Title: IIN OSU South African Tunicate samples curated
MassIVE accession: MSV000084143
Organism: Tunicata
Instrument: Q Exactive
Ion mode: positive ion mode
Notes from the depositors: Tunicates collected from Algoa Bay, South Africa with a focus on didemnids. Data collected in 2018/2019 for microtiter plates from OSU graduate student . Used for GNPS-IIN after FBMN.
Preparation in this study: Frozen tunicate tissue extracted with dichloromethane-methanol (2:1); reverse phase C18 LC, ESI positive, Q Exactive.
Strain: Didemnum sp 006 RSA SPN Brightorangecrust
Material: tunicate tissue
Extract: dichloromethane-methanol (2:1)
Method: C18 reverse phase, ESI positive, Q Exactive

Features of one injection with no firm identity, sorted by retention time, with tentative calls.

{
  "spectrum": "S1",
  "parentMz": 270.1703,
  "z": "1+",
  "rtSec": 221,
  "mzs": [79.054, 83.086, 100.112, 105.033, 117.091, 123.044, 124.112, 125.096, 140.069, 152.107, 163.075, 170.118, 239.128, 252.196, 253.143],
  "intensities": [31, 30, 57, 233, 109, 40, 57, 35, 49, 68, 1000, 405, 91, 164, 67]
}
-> Tentative composition C14H24NO4+. Much of the strong signal is not assigned to this ion.

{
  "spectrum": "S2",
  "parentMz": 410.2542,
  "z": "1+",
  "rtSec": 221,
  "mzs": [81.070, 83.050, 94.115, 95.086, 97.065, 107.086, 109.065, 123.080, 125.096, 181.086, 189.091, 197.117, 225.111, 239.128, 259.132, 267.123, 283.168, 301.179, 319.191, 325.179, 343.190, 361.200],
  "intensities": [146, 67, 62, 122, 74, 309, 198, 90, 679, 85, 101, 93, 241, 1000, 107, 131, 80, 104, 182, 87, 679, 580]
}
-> Tentative composition C22H36NO6+.
Peaks: m/z 361.200 C21H29O5+ (CH7NO lost); m/z 343.190 C21H27O4+ (CH9NO2 lost); m/z 325.179 C21H25O3+ (CH11NO3 lost); m/z 319.191 C19H27O4+ (C3H9NO2 lost); m/z 301.179 C19H25O3+; m/z 283.168 C19H23O2+; m/z 267.123 C14H19O5+; m/z 239.128 C13H19O4+; m/z 225.111 C12H17O4+; m/z 197.117 C11H17O3+; m/z 189.091 C12H13O2+; m/z 181.086 C10H13O3+; m/z 125.096 C8H13O+; m/z 123.080 C8H11O+; m/z 109.065 C7H9O+; m/z 107.086 C8H11+; m/z 97.065 C6H9O+; m/z 95.086 C7H11+; m/z 83.050 C5H7O+; m/z 81.070 C6H9+

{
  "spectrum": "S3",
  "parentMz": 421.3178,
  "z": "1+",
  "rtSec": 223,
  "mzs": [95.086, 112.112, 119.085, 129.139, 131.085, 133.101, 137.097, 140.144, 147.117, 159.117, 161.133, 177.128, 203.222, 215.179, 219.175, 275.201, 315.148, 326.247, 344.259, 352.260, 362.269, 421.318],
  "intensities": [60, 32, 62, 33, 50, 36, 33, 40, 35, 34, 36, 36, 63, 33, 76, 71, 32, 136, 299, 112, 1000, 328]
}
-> Tentative composition C23H41N4O3+.
Peaks: m/z 421.318 precursor; m/z 362.269 C22H36NO3+ (CH5N3 lost); m/z 352.260 C19H34N3O3+ (C4H7N lost); m/z 344.259 C22H34NO2+ (CH7N3O lost); m/z 326.247 C22H32NO+ (CH9N3O2 lost); m/z 275.201 C18H27O2+; m/z 219.175 C15H23O+; m/z 203.222 C10H27N4+; m/z 131.085 C10H11+; m/z 119.085 C9H11+; m/z 95.086 C7H11+
Ranked candidates for C23H40N4O3 [M+H]+: 0.24 CCCCCC=CCC=CCC=CCCCCC(=O)NC(CCN=C(N)N)C(=O)O; 0.11 CCC=CCC=CCC=CCCCCCCCC(=O)NC(CCN=C(N)N)C(=O)O; 0.07 NC(N)=NC1CCCC(C(=O)NC2CCC(C(CC(=O)O)C3CCCCC3)CC2)C1; 0.58 none of these

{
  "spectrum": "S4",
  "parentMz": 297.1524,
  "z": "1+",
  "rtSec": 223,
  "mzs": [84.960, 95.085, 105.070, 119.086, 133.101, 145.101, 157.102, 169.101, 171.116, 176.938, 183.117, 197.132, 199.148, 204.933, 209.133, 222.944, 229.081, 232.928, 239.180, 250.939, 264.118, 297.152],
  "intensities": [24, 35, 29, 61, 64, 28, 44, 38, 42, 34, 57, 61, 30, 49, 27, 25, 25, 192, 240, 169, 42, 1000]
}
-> Fragments with one fitting formula: 145.101 C11H13+, 133.101 C10H13+, 119.086 C9H11+, 105.070 C8H9+, 95.085 C7H11+.

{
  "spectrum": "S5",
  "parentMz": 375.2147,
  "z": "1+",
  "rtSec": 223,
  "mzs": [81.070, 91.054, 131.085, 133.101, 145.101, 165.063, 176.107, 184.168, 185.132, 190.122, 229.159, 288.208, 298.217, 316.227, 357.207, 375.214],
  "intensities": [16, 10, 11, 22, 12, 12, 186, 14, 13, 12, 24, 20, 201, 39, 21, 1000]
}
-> Ion formula C20H32NaO5+; adduct and structure open. Another ion of the same compound would help confirm this.

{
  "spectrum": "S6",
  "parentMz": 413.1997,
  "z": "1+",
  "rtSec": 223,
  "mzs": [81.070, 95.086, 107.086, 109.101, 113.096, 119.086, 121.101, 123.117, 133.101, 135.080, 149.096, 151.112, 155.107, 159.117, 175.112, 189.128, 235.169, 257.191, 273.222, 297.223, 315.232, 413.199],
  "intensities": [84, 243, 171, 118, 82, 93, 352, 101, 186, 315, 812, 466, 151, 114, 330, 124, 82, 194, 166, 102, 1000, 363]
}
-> Fragments with one fitting formula: 159.117 C12H15+, 151.112 C10H15O+, 133.101 C10H13+, 123.117 C9H15+, 121.101 C9H13+, 119.086 C9H11+, 109.101 C8H13+, 107.086 C8H11+, 95.086 C7H11+, 81.070 C6H9+. Formula candidates: C21H33O6S+, score 0.32. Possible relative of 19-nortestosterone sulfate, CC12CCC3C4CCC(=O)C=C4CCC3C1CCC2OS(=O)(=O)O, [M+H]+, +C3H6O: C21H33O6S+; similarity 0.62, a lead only.

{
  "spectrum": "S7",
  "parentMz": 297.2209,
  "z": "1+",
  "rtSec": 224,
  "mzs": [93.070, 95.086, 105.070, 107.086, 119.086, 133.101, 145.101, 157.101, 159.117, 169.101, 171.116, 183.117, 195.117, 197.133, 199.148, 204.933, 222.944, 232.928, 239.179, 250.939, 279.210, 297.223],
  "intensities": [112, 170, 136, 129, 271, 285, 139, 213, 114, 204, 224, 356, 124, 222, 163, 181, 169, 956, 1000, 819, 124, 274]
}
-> Tentative composition C21H29O+. This spectrum alone may not be enough to confirm it.
Peaks: m/z 297.223 precursor; m/z 279.210 C21H27+ (H2O lost); m/z 239.179 C18H23+ (C3H6O lost); m/z 199.148 C15H19+ (C6H10O lost); m/z 197.133 C15H17+; m/z 195.117 C15H15+; m/z 183.117 C14H15+; m/z 171.116 C13H15+; m/z 169.101 C13H13+; m/z 159.117 C12H15+; m/z 157.101 C12H13+; m/z 145.101 C11H13+; m/z 133.101 C10H13+; m/z 119.086 C9H11+; m/z 107.086 C8H11+; m/z 105.070 C8H9+; m/z 95.086 C7H11+; m/z 93.070 C7H9+
Ranked candidates: 0.12 Alfaxalone, CC(=O)C1CCC2C3CCC4CC(O)CCC4(C)C3C(=O)CC12C as [M+H-2H2O]+; 0.08 CC(O)C1CCC2C3=CC=C4CC(O)CC(O)C4(C)C3CCC21C as [M+H-2H2O]+; 0.04 CC(O)C1=CCC2C3CC=C4C(O)C(O)CCC4(C)C3CCC12C as [M+H-2H2O]+; 0.04 16-Dehydropregnenolone, CC(=O)C1=CCC2C3CC=C4CC(O)CCC4(C)C3CCC12C as [M+H-H2O]+; 0.03 CC(=O)C1CCC2C3=CC=C4C=CCCC4(C)C3CCC12C as [M+H]+; 0.69 none of these

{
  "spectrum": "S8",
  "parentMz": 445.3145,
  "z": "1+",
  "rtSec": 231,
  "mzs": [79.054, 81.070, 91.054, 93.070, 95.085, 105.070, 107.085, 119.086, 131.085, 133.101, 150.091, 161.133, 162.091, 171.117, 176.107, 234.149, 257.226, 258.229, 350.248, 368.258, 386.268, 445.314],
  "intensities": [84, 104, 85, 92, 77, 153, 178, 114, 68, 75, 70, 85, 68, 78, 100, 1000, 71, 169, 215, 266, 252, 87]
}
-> Fragments with one fitting formula: 171.117 C13H15+, 161.133 C12H17+, 133.101 C10H13+, 131.085 C10H11+, 119.086 C9H11+, 107.085 C8H11+, 105.070 C8H9+, 95.085 C7H11+, 93.070 C7H9+, 91.054 C7H7+, 81.070 C6H9+, 79.054 C6H7+.

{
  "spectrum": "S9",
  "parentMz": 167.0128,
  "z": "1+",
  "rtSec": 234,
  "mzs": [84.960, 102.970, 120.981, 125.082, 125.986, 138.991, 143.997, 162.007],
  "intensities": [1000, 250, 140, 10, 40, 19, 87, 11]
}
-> Reads as inorganic or metal-containing ion.

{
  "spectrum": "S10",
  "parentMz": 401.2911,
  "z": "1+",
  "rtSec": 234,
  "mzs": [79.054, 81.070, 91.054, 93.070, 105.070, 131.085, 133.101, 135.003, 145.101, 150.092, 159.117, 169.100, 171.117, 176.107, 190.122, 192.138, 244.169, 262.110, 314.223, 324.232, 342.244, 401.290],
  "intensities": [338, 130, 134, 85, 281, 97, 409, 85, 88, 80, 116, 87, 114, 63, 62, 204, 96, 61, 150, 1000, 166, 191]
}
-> Tentative composition C23H37N4O2+.
Peaks: m/z 401.290 precursor; m/z 342.244 C22H32NO2+ (CH5N3 lost); m/z 324.232 C22H30NO+ (CH7N3O lost); m/z 314.223 C19H28N3O+ (C4H9NO lost); m/z 244.169 C16H22NO+; m/z 192.138 C12H18NO+; m/z 190.122 C12H16NO+; m/z 176.107 C11H14NO+; m/z 171.117 C13H15+; m/z 169.100 C13H13+; m/z 159.117 C12H15+; m/z 150.092 C9H12NO+; m/z 145.101 C11H13+; m/z 133.101 C10H13+; m/z 131.085 C10H11+; m/z 105.070 C8H9+; m/z 93.070 C7H9+; m/z 91.054 C7H7+; m/z 81.070 C6H9+; m/z 79.054 C6H7+

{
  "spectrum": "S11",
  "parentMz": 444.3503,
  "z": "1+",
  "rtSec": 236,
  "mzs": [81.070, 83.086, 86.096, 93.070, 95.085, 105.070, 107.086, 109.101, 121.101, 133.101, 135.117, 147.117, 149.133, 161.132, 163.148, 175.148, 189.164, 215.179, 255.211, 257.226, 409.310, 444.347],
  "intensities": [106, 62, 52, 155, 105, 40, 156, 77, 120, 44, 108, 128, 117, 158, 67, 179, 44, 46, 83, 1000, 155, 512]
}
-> Tentative composition C28H46NO3+. This scan alone may not settle the call.
Peaks: m/z 444.347 precursor; m/z 409.310 C28H41O2+ (H2O + NH3 lost); m/z 257.226 C19H29+; m/z 255.211 C19H27+; m/z 215.179 C16H23+; m/z 189.164 C14H21+; m/z 175.148 C13H19+; m/z 163.148 C12H19+; m/z 161.132 C12H17+; m/z 149.133 C11H17+; m/z 147.117 C11H15+; m/z 135.117 C10H15+; m/z 133.101 C10H13+; m/z 121.101 C9H13+; m/z 109.101 C8H13+; m/z 107.086 C8H11+; m/z 95.085 C7H11+; m/z 93.070 C7H9+; m/z 86.096 C5H12N+; m/z 83.086 C6H11+; m/z 81.070 C6H9+

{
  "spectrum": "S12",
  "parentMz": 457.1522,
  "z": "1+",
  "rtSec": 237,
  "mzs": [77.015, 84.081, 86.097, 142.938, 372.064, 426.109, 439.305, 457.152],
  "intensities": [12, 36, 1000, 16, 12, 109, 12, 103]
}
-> Mass differences fit CH5N to 426.109. Fragments with one fitting formula: 86.097 C5H12N+. Often a marker: 86.097 (leucine or isoleucine immonium); isomers are possible.

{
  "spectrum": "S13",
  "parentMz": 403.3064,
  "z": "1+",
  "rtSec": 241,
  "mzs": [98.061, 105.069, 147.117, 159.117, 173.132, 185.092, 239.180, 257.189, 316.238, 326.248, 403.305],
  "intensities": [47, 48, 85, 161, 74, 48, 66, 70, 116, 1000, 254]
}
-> Formula candidates: C23H39N4O2+, score 0.65. Top candidate: [M+H]+ of C23H38N4O2. Assuming C23H39N4O2+: assigned ions: 326.248 C22H32NO+, 316.238 C19H30N3O+, 257.189 C18H25O+, 239.180 C18H23+, 173.132 C13H17+, 159.117 C12H15+, 147.117 C11H15+, 105.069 C8H9+, 98.061 C5H8NO+.

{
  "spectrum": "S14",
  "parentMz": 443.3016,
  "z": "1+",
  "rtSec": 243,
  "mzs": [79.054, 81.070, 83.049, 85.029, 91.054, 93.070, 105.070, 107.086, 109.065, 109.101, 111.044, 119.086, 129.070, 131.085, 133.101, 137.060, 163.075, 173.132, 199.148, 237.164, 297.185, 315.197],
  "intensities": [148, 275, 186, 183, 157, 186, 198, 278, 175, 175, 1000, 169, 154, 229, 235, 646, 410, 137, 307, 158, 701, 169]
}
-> Fragments with one fitting formula: 173.132 C13H17+, 133.101 C10H13+, 131.085 C10H11+, 129.070 C10H9+, 119.086 C9H11+, 109.101 C8H13+, 107.086 C8H11+, 105.070 C8H9+, 93.070 C7H9+, 91.054 C7H7+, 85.029 C4H5O2+, 83.049 C5H7O+, 81.070 C6H9+, 79.054 C6H7+. Often a marker: 91.054 (benzyl or tropylium); isomers are possible. Formula candidates: C25H39N4O3+, score 0.21.

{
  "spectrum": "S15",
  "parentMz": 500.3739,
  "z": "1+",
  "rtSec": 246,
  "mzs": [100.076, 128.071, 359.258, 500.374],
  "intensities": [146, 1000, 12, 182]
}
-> Tentative composition C31H50NO4+.
Peaks: m/z 500.374 precursor; m/z 128.071 C6H10NO2+; m/z 100.076 C5H10NO+

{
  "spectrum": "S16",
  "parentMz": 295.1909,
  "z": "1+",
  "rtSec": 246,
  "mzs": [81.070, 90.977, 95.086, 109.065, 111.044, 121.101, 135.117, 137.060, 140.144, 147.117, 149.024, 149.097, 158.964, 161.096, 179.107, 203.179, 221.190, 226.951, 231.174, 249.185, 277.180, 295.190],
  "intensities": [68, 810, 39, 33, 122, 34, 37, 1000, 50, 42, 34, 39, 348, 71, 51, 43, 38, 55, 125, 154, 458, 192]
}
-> Likely formula C17H26O4 ([M+H]+, ion C17H27O4+).
Peaks: m/z 295.190 precursor; m/z 277.180 C17H25O3+ (H2O lost); m/z 249.185 C16H25O2+ (CH2O2 lost); m/z 231.174 C16H23O+ (CH2O2 + H2O lost); m/z 203.179 C15H23+ (C2H4O4 lost); m/z 179.107 C11H15O2+; m/z 161.096 C11H13O+; m/z 147.117 C11H15+; m/z 137.060 C8H9O2+; m/z 111.044 C6H7O2+; m/z 81.070 C6H9+

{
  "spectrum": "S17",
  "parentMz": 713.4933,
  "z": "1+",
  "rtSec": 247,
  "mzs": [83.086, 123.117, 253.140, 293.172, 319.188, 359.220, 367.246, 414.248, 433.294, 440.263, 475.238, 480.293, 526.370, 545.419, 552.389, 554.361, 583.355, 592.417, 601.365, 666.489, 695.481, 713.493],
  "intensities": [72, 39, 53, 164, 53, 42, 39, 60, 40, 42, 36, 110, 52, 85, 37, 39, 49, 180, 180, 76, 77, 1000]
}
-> Mass differences fit H2O to 695.481. Fragments with one fitting formula: 123.117 C9H15+, 83.086 C6H11+.

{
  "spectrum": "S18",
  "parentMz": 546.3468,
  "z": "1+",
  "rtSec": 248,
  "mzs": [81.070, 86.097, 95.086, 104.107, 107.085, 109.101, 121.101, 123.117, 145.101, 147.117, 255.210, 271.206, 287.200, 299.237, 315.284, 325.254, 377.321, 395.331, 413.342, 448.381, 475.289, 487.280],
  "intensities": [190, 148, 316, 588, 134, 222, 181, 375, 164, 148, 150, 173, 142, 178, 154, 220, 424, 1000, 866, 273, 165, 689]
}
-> Ion formula C28H52NO7S+; adduct and structure open.
Peaks: m/z 475.289 C28H43O4S+ (H9NO3 lost); m/z 448.381 C28H50NO3+ (H2O4S lost); m/z 325.254 C20H37OS+; m/z 299.237 C21H31O+; m/z 287.200 C19H27O2+; m/z 271.206 C19H27O+; m/z 255.210 C19H27+; m/z 147.117 C11H15+; m/z 145.101 C11H13+; m/z 123.117 C9H15+; m/z 121.101 C9H13+; m/z 109.101 C8H13+; m/z 107.085 C8H11+; m/z 95.086 C7H11+; m/z 81.070 C6H9+

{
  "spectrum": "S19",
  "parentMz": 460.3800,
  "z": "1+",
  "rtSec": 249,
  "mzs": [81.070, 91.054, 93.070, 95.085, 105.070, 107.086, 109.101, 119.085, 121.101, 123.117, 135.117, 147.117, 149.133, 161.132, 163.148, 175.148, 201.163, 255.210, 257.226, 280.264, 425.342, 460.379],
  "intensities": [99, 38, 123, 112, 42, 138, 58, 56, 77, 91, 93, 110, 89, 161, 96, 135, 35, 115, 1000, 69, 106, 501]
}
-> Tentative composition C29H50NO3+.
Peaks: m/z 460.379 precursor; m/z 425.342 C29H45O2+ (H2O + NH3 lost); m/z 280.264 C18H34NO+; m/z 257.226 C19H29+; m/z 255.210 C19H27+; m/z 175.148 C13H19+; m/z 163.148 C12H19+; m/z 161.132 C12H17+; m/z 149.133 C11H17+; m/z 147.117 C11H15+; m/z 135.117 C10H15+; m/z 123.117 C9H15+; m/z 121.101 C9H13+; m/z 119.085 C9H11+; m/z 109.101 C8H13+; m/z 107.086 C8H11+; m/z 105.070 C8H9+; m/z 95.085 C7H11+; m/z 93.070 C7H9+; m/z 81.070 C6H9+

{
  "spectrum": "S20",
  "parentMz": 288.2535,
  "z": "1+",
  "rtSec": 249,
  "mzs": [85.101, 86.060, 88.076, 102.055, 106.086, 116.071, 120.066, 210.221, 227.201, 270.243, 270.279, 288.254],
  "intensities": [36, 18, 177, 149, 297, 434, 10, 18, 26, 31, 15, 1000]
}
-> Tentatively 2-(dodecylamino)-3-hydroxybutanoic acid, CCCCCCCCCCCCNC(C(=O)O)C(C)O or a related isomer (C16H33NO3, [M+H]+).
Peaks: m/z 288.254 precursor; m/z 270.243 C16H32NO2+ (H2O lost); m/z 227.201 C14H27O2+ (C2H7NO lost); m/z 210.221 C14H28N+ (C2H6O3 lost); m/z 116.071 C5H10NO2+; m/z 106.086 C4H12NO2+; m/z 102.055 C4H8NO2+; m/z 88.076 C4H10NO+; m/z 86.060 C4H8NO+; m/z 85.101 C6H13+
Ranked candidates for C16H33NO3 [M+H]+: 0.56 2-(dodecylamino)-3-hydroxybutanoic acid, CCCCCCCCCCCCNC(C(=O)O)C(C)O; 0.44 none of these

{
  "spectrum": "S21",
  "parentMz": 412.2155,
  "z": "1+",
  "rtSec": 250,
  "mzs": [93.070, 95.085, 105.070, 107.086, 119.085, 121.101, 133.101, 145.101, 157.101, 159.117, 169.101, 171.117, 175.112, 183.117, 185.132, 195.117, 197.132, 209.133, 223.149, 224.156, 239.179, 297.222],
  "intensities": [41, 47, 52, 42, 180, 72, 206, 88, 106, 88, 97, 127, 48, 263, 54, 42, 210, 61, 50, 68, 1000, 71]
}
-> Formula candidates: C21H34NO5S+, score 0.71. Assuming C21H34NO5S+: peaks explained: 239.179 C18H23+, 223.149 C17H19+, 209.133 C16H17+, 197.132 C15H17+, 195.117 C15H15+, 185.132 C14H17+, 183.117 C14H15+, 175.112 C12H15O+, 171.117 C13H15+, 169.101 C13H13+, 159.117 C12H15+, 157.101 C12H13+, 145.101 C11H13+, 133.101 C10H13+, 121.101 C9H13+, 119.085 C9H11+, 107.086 C8H11+, 105.070 C8H9+, 95.085 C7H11+, 93.070 C7H9+.

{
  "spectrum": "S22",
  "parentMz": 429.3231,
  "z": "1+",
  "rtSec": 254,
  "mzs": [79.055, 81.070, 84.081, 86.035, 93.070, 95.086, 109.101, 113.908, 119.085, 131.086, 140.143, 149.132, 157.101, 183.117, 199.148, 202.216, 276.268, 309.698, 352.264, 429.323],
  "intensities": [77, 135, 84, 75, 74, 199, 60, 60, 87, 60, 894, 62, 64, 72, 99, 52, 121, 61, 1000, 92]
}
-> Formula candidates: C25H41N4O2+, score 0.53. Top candidate: [M+H]+ of C25H40N4O2. Assuming C25H41N4O2+: main product ions: 352.264 C24H34NO+, 276.268 C19H34N+, 202.216 C12H28NO+, 199.148 C15H19+, 183.117 C14H15+, 157.101 C12H13+, 149.132 C11H17+, 140.143 C9H18N+, 131.086 C10H11+, 119.085 C9H11+, 109.101 C8H13+, 95.086 C7H11+, 93.070 C7H9+, 84.081 C5H10N+, 81.070 C6H9+, 79.055 C6H7+.
